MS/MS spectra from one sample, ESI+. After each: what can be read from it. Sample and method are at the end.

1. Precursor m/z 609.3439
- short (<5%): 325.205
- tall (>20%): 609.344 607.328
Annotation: Tentative composition C34H50NaO8+. Elutes at 439 s.

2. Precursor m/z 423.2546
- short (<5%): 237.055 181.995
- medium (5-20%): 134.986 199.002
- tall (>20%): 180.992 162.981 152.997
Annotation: C20H40O7P+; most likely C20H39O7P as [M+H]+. No structure assigned. This scan alone may not settle the call. Elutes at 441 s.
Peak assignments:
  134.986: C3H4O4P+
  162.981: C4H4O5P+
  180.992: C4H6O6P+
  237.055: C8H14O6P+
Structure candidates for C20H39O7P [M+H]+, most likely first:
  dibutyl 2-dibutoxyphosphorylbutanedioate, CCCCOC(=O)CC(C(=O)OCCCC)P(=O)(OCCCC)OCCCC (0.45)
  something else (0.55)

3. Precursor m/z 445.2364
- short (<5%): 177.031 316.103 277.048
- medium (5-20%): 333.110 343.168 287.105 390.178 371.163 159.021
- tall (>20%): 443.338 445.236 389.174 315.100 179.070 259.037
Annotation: Tentative composition C20H39NaO7P+. This scan alone may not settle the call. Elutes at 442 s.
Peak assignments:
  259.037: C8H13NaO6P+
  287.105: C11H21NaO5P+
  315.100: C12H21NaO6P+
  333.110: C12H23NaO7P+
  371.163: C16H29NaO6P+
  389.174: C16H31NaO7P+
  445.236: C20H39NaO7P+ precursor

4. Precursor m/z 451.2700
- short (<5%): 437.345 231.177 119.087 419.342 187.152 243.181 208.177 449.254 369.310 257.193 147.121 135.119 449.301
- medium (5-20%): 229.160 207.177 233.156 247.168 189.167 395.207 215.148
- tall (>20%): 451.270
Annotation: Tentatively Laserpitin, CC=C(C)C(=O)OC1CC(C)(O)C(=O)C(OC(=O)C(C)=CC)C2(C)CCC(O)(C(C)C)C12 (C25H38O7, [M+H]+). This scan alone may not settle the call. Elutes at 450 s.
Peak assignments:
  119.087: C9H11+
  135.119: C10H15+
  229.160: C16H21O+
  231.177: C16H23O+
  233.156: C15H21O2+
  247.168: C16H23O2+
  257.193: C18H25O+
  395.207: C21H31O7+
  451.270: C25H39O7+ precursor
Structure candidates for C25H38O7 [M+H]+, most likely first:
  Laserpitin, CC=C(C)C(=O)OC1CC(C)(O)C(=O)C(OC(=O)C(C)=CC)C2(C)CCC(O)(C(C)C)C12 (0.62)
  something else (0.38)

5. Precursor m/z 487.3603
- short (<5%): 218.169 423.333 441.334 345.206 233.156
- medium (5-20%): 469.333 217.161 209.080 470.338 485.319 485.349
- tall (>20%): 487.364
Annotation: Tentative composition C25H52NaO7+. Another ion of the same compound would help confirm this. Elutes at 453 s.

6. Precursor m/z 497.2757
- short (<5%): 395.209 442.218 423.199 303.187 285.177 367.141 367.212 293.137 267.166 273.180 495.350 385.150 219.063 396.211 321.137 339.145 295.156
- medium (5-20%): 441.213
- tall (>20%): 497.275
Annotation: C28H43NaO4P+; most likely C28H43O4P as [M+Na]+. No structure assigned. Likely class: Organic phosphoric acids and derivatives. Another ion of the same compound would help confirm this. Elutes at 455 s.
Peak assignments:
  367.141: C20H25NaO3P+
  385.150: C20H27NaO4P+
  441.213: C24H35NaO4P+
  497.275: C28H43NaO4P+ precursor

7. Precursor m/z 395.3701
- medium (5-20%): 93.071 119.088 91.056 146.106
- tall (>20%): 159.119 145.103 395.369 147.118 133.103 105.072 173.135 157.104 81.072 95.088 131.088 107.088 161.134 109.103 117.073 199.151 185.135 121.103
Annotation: C29H47+; most likely C29H50O2 as [M+H-2H2O]+. No structure assigned. Likely class: Steroids and steroid derivatives. Elutes at 458 s.
Peak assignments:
  93.071: C7H9+
  95.088: C7H11+
  105.072: C8H9+
  107.088: C8H11+
  109.103: C8H13+
  121.103: C9H13+
  131.088: C10H11+
  133.103: C10H13+
  145.103: C11H13+
  147.118: C11H15+
  161.134: C12H17+
  173.135: C13H17+
  199.151: C15H19+
  395.369: C29H47+ precursor

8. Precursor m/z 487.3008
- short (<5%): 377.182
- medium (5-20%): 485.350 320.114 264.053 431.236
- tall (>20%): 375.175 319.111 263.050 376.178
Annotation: Tentatively CC(C)(C)c1cc2c(c(C(C)(C)C)c1)OP(=O)(O)Oc1c(cc(C(C)(C)C)cc1C(C)(C)C)C2 (C29H43O4P, [M+H]+). Likely class: Organic phosphoric acids and derivatives. Elutes at 462 s.
Peak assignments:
  319.111: C17H20O4P+
  375.175: C21H28O4P+
  431.236: C25H36O4P+
Structure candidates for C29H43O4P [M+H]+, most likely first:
  CC(C)(C)c1cc2c(c(C(C)(C)C)c1)OP(=O)(O)Oc1c(cc(C(C)(C)C)cc1C(C)(C)C)C2 (0.57)
  something else (0.43)

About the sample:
Source: Homo sapiens
Acquired on: maXis
Sample: treatment: after probiotic supplement; method: C18 RP-UHPLC, positive, Bruker maXis Impact; material: rectal swab; clinical group: pregnant
Dataset: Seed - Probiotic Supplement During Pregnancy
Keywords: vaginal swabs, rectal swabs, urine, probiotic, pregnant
